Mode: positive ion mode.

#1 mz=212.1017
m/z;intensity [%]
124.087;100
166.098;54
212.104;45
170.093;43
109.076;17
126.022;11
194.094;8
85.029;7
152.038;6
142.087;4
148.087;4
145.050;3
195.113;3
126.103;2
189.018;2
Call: C9H14N3O3+; most likely C9H13N3O3 as [M+H]+. No structure assigned. Class: Carboxylic acids and derivatives. Eluted at 0.5 min.
Possible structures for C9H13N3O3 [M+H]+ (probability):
  0.34 N-Acetyl-1-methyl-histidine, CC(=O)NC(Cc1cn(C)cn1)C(=O)O
  0.04 N-Acetyl-3-methylhistidine, CC(=O)NC(Cc1cncn1C)C(=O)O
  0.62 something else
Annotated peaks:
  212.104 precursor
  170.093 C7H12N3O2+ (loss of C2H2O)
  166.098 C8H12N3O+ (loss of CH2O2)
  142.087 C7H12NO2+ (loss of C2H2N2O)
  124.087 C6H10N3+ (loss of C3H4O3)
  109.076 C6H9N2+ (loss of C3H5NO3)
  85.029 C4H5O2+ (loss of C5H9N3O)

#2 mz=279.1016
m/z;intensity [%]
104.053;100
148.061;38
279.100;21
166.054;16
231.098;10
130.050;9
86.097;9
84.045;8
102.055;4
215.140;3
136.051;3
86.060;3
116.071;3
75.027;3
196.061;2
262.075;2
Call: [M+H]+ of C10H18N2O5S; a weak lead is Met-Glu, CSCCC(N)C(=O)NC(CCC(=O)O)C(=O)O or something close to it. Class: Carboxylic acids and derivatives. Eluted at 0.6 min.
Possible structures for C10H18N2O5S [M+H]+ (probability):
  0.57 Met-Glu, CSCCC(N)C(=O)NC(CCC(=O)O)C(=O)O
  0.43 something else
Annotated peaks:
  279.100 precursor
  231.098 C9H15N2O5+ (loss of CH4S)
  166.054 C5H12NO3S+ (loss of C5H7NO2)
  148.061 C5H10NO4+ (loss of C5H9NOS)
  130.050 C5H8NO3+ (loss of C5H11NO2S)
  104.053 C4H10NS+ (loss of C6H9NO5)
  86.097 C5H12N+ (loss of C5H7NO5S)
  84.045 C4H6NO+ (loss of C6H13NO4S)

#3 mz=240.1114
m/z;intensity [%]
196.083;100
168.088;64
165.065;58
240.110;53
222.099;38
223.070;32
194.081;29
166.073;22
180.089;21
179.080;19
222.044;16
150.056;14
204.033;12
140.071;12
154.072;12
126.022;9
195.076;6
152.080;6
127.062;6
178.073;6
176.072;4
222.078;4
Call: By mass alone: 166.073 C6H8N5O+. Eluted at 0.6 min.

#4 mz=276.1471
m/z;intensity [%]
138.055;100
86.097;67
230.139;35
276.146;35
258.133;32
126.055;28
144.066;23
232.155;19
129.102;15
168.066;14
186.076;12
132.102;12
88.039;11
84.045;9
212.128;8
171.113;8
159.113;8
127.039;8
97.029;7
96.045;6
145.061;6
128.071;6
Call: By mass alone: 171.113 C8H15N2O2+, 159.113 C7H15N2O2+, 132.102 C6H14NO2+, 129.102 C6H13N2O+, 128.071 C6H10NO2+, 126.055 C6H8NO2+, 97.029 C5H5O2+, 96.045 C5H6NO+, 88.039 C3H6NO2+, 86.097 C5H12N+, 84.045 C4H6NO+. Commonly read as 86.097 (leucine or isoleucine immonium), though other structures fit. Eluted at 0.6 min.

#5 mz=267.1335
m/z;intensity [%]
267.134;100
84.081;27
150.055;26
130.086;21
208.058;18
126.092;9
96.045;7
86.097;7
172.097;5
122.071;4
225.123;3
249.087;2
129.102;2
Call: Precursor loses C2H2O to 225.123. By mass alone: 172.097 C8H14NO3+, 130.086 C6H12NO2+, 129.102 C6H13N2O+, 126.092 C7H12NO+, 122.071 C6H8N3+, 96.045 C5H6NO+, 86.097 C5H12N+, 84.081 C5H10N+. Commonly read as 86.097 (leucine or isoleucine immonium), 84.081 (lysine or pipecolate immonium), though other structures fit. Formula candidates: C13H19N2O4+, score 0.26. Eluted at 0.7 min.

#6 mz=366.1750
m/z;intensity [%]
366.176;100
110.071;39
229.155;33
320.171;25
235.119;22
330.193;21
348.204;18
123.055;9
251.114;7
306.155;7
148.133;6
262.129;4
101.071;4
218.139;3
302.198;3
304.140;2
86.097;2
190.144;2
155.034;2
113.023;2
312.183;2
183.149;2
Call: By mass alone: 148.133 C7H18NO2+, 123.055 C6H7N2O+, 110.071 C5H8N3+, 101.071 C4H9N2O+, 86.097 C5H12N+. Commonly read as 110.071 (histidine immonium), though other structures fit. Eluted at 0.7 min.

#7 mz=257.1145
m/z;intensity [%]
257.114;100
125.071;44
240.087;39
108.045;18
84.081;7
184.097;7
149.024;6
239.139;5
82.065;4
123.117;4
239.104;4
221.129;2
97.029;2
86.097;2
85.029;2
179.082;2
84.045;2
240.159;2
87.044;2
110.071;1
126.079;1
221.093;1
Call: [M+H]+ of C11H16N2O5; best candidate, uncertain: 1-(beta-Ribofuranosyl)-1,4-dihydronicotinamide, NC(=O)C1=CN(C2OC(CO)C(O)C2O)C=CC1. Eluted at 0.7 min.
Possible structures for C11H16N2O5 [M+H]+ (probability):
  0.56 1-(beta-Ribofuranosyl)-1,4-dihydronicotinamide, NC(=O)C1=CN(C2OC(CO)C(O)C2O)C=CC1
  0.03 NC(=O)C1=CN(C2(O)COC(CO)C2O)C=CC1
  0.41 something else
Annotated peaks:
  257.114 precursor
  240.087 C11H14NO5+ (loss of NH3)
  239.104 C11H15N2O4+ (loss of H2O)
  184.097 C9H14NO3+ (loss of C2H3NO2)
  179.082 C9H11N2O2+ (loss of C2H6O3)
  149.024 C8H5O3+ (loss of C3H12N2O2)
  125.071 C6H9N2O+ (loss of C5H8O4)
  123.117 C9H15+ (loss of C2H2N2O5)
  108.045 C6H6NO+ (loss of C5H11NO4)
  97.029 C5H5O2+ (loss of C6H12N2O3)
  86.097 C5H12N+ (loss of C6H5NO5)
  85.029 C4H5O2+ (loss of C7H12N2O3)
  84.081 C5H10N+ (loss of C6H7NO5)
  84.045 C4H6NO+ (loss of C7H11NO4)
  82.065 C5H8N+ (loss of C6H9NO5)

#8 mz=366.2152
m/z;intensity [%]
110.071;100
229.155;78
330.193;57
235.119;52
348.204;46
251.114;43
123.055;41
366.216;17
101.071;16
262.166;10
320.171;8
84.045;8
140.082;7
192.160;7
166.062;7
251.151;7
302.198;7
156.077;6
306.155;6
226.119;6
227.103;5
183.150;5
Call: C17H28N5O4+; most likely C17H27N5O4 as [M+H]+. No structure assigned. Eluted at 0.7 min.
Annotated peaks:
  366.216 precursor
  348.204 C17H26N5O3+ (loss of H2O)
  330.193 C17H24N5O2+ (loss of 2 H2O)
  302.198 C16H24N5O+ (loss of CH2O2 + H2O)
  251.151 C12H19N4O2+ (loss of C5H9NO2)
  251.114 C11H15N4O3+ (loss of C6H13NO)
  235.119 C11H15N4O2+ (loss of C6H13NO2)
  229.155 C11H21N2O3+ (loss of C6H7N3O)
  227.103 C10H15N2O4+ (loss of C7H13N3)
  226.119 C10H16N3O3+ (loss of C7H12N2O)
  192.160 C9H22NO3+ (loss of C8H6N4O)
  183.150 C10H19N2O+ (loss of C7H9N3O3)
  166.062 C7H8N3O2+
  156.077 C6H10N3O2+
  140.082 C6H10N3O+
  123.055 C6H7N2O+
  110.071 C5H8N3+
  101.071 C4H9N2O+
  84.045 C4H6NO+

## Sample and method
Sample origin: Mus musculus
Acquired on: Q Exactive
Study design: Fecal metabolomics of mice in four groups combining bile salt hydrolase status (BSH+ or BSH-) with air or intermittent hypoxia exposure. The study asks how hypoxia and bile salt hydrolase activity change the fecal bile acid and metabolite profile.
Material: feces
Title: IHCair BSH mouse fecal QE
Keywords: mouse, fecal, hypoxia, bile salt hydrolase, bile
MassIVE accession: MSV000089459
